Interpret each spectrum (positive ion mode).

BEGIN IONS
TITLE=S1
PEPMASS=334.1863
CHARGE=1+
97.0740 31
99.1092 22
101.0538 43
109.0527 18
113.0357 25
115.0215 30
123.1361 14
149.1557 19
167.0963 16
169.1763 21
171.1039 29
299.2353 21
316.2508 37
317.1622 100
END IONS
Formula: undetermined. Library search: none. Eluted at 0.3 min.

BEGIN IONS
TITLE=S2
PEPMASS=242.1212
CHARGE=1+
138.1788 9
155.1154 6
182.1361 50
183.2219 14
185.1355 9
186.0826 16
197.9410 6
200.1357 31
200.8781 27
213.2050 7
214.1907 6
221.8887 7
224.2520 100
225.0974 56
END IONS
Tentative composition C12H20NO2S+. Much of the strong signal is not assigned to this ion. Eluted at 0.4 min.

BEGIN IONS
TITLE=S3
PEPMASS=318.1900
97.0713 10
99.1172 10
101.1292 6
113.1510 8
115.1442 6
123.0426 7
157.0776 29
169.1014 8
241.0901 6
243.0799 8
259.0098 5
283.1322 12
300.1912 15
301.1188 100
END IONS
Ion formula C15H28NO6+; adduct and structure open. A better scan would help confirm this. Much of the strong signal is not assigned to this ion. Eluted at 0.6 min.

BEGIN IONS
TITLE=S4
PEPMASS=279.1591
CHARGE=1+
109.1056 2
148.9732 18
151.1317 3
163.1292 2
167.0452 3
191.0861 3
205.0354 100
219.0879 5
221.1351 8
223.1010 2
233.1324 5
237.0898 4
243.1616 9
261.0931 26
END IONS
Ion formula C16H23O4+; adduct and structure open. A better scan would help confirm this. Much of the strong signal is not assigned to this ion. Eluted at 0.7 min.

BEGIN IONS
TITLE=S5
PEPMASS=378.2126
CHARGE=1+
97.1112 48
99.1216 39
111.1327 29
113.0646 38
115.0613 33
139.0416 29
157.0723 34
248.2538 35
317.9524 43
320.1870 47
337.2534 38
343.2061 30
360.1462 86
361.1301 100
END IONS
Ion formula C17H32NO8+; adduct and structure open. A better scan would help confirm this. Much of the strong signal is not assigned to this ion. Eluted at 0.8 min.

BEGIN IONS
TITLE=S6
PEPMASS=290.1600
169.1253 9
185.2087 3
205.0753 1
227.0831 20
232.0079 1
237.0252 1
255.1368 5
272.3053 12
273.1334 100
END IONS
C13H24NO6+; most likely C13H20O6 as [M+NH4]+. No structure assigned. A better scan would help confirm this. Eluted at 0.8 min.
Chance of each structure for C13H20O6 [M+NH4]+: 6,8-dioxotridecanedioic acid, O=C(O)CCCCC(=O)CC(=O)CCCCC(=O)O: 0.04; CCC1CC(=O)OC(C)CC(=O)OC(C)CC(=O)O1: 0.03; CC(C)(CC(=O)CC(=O)CC(C)(C)C(=O)O)C(=O)O (in silico): 0.03; none of these: 0.90
Annotated peaks: 273.1334 C13H21O6+

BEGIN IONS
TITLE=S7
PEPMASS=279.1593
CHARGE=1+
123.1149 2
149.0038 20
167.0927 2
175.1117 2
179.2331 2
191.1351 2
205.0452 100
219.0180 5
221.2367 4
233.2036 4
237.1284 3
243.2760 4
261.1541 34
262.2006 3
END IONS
Ion formula C16H23O4+; adduct and structure open. A better scan would help confirm this. Much of the strong signal is not assigned to this ion. Eluted at 1.1 min.

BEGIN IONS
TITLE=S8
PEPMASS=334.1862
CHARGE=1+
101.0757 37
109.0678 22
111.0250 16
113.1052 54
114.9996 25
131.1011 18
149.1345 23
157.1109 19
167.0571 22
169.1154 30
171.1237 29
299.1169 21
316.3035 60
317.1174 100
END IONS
By mass alone: 171.1237 C7H15N4O+. Formula: undetermined. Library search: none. Eluted at 1.1 min.

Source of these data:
Acquired on: LTQ Velos ETD
Preparation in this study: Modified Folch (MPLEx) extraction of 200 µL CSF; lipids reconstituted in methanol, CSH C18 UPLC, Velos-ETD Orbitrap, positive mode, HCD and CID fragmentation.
Run type: pooled QC
Method: lipidomics LC-MS/MS positive mode
Title: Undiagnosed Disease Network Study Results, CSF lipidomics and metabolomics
